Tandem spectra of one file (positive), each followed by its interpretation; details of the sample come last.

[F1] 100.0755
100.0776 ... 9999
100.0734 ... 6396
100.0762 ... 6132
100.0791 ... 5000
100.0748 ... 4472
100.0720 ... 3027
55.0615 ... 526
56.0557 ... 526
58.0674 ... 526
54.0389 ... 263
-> Tentative composition C5H10NO+. This scan alone may not settle the call. Elutes at 0.7 min.

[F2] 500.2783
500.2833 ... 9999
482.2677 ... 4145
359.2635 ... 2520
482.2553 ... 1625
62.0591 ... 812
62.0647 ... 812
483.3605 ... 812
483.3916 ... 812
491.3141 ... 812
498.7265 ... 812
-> Tentatively the lipid LPE 20:5 (C25H42NO7P, [M+H]+). Estimated probability 0.51. Elutes at 1.9 min.
Peaks:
  62.0591 C2H8NO+
  482.2677 C25H41NO6P+

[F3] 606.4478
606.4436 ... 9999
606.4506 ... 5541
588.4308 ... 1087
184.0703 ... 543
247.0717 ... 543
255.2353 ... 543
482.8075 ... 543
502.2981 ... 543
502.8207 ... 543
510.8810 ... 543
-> Tentative composition C32H65NO7P+. This scan alone may not settle the call. Elutes at 6.0 min.

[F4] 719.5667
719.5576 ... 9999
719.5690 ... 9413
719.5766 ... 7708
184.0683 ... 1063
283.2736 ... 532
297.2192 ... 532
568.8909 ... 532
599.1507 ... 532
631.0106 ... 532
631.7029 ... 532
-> Tentative composition C39H80N2O7P+. Elutes at 6.9 min.

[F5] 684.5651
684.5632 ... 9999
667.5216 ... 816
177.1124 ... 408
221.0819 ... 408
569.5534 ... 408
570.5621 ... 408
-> Reads as inorganic or metal-containing ion. Estimated probability 0.65. Elutes at 8.9 min.

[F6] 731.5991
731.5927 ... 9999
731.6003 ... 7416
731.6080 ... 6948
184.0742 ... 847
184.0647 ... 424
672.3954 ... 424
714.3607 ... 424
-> Tentative composition C41H84N2O6P+. Estimated probability 0.74. Elutes at 9.9 min.

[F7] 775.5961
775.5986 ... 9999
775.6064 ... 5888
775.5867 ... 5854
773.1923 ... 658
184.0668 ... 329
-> Tentative composition C42H84N2O8P+. Elutes at 11.5 min.

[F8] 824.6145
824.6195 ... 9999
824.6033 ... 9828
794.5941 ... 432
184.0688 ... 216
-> Tentative composition C47H87NO8P+. This scan alone may not settle the call. Elutes at 12.0 min.

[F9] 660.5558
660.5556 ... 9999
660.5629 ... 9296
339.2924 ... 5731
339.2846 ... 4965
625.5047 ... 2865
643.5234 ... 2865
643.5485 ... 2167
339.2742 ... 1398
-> Tentative composition C41H74NO5+. This scan alone may not settle the call. Estimated probability 0.86. Elutes at 12.3 min.
Peaks:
  643.5234 C41H71O5+
  660.5556 precursor
  660.5629 precursor

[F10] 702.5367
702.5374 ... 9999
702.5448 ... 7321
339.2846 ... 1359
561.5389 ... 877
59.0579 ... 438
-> Tentative composition C39H77NO7P+. Elutes at 12.3 min.

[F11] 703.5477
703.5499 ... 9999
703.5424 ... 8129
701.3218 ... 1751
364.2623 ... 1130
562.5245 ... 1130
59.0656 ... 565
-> Tentative composition C39H77NO7P+. The selected precursor is its M+1 isotope peak. Elutes at 12.4 min.

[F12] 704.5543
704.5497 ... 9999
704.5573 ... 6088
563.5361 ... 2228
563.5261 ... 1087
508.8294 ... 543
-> Tentative composition C39H79NO7P+. This scan alone may not settle the call. Estimated probability 0.72. Elutes at 12.7 min.
Peaks:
  563.5361 C37H71O3+
  704.5573 precursor

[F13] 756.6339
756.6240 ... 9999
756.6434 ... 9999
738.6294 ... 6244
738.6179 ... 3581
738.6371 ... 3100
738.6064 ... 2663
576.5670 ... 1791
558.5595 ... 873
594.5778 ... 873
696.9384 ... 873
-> Tentatively the lipid HexCer 38:1;O2 (C44H85NO8, [M+H]+). This scan alone may not settle the call. Estimated probability 0.58. Elutes at 13.5 min.
Peaks:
  558.5595 C38H72NO+
  576.5670 C38H74NO2+
  594.5778 C38H76NO3+
  738.6179 C44H84NO7+
  738.6294 C44H84NO7+
  756.6434 precursor

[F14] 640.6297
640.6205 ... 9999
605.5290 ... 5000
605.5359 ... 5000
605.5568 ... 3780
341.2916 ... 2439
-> Reads as inorganic or metal-containing ion. Estimated probability 0.80. Elutes at 14.0 min.

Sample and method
Species: Homo sapiens
Preparation in this study: Plasma lipid extraction; UPLC (ACQUITY H-Class) coupled to TripleTOF 5600 mass spectrometer.
Sample metadata: material: plasma; clinical group: cervical cancer
Dataset: Comparable plasma lipid changes in patients with high-grade cervical intraepithelial neoplasia and patients with cervical cancer
